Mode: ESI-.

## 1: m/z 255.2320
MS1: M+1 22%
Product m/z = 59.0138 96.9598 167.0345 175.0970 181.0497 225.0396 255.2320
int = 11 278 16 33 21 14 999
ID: Composition C16H31O2-; not identified further. tR 50 s. CE 30.

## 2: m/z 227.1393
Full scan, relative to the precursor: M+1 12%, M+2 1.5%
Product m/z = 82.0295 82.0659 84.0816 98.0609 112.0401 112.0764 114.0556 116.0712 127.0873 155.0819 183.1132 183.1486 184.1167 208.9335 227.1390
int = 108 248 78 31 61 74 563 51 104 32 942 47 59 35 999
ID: [M-H]- of C11H20N2O3; a weak lead is Leucylproline, CC(C)CC(N)C(=O)N1CCCC1C(=O)O or something close to it. Likely class: Carboxylic acids and derivatives. Confidence 0.51. tR 50 s. CE 30.
Possible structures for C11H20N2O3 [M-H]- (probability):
- Leucylproline, CC(C)CC(N)C(=O)N1CCCC1C(=O)O, p=24%
- H-Ile-Pro-OH, CCC(C)C(N)C(=O)N1CCCC1C(=O)O, p=7%
- something else, p=69%
Fragment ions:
- 227.1390 precursor
- 183.1486 C10H19N2O-
- 183.1132 C9H15N2O2-
- 127.0873 C6H11N2O-
- 116.0712 C5H10NO2-
- 114.0556 C5H8NO2-
- 112.0764 C6H10NO-
- 112.0401 C5H6NO2-
- 84.0816 C5H10N-
- 82.0659 C5H8N-
- 82.0295 C4H4NO-

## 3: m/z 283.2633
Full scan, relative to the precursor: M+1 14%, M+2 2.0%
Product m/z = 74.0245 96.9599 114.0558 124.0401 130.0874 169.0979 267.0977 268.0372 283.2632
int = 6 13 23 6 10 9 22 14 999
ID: Composition C18H35O2-; not identified further. tR 50 s. CE 30.

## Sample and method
Organism or sample type: Medicago sativa (alfalfa silage)
MS platform: Thermo Orbitrap Exploris 120
Material: alfalfa silage
Method: negative mode
Treatment: no inoculation (water spray control)
Run details: sample source: CK Silage; chromatography: Reversed phase; Phenomenex Kinetex HILIC (50 x 2.1 mm, 2.6 μm); factor: No inoculation
Dataset: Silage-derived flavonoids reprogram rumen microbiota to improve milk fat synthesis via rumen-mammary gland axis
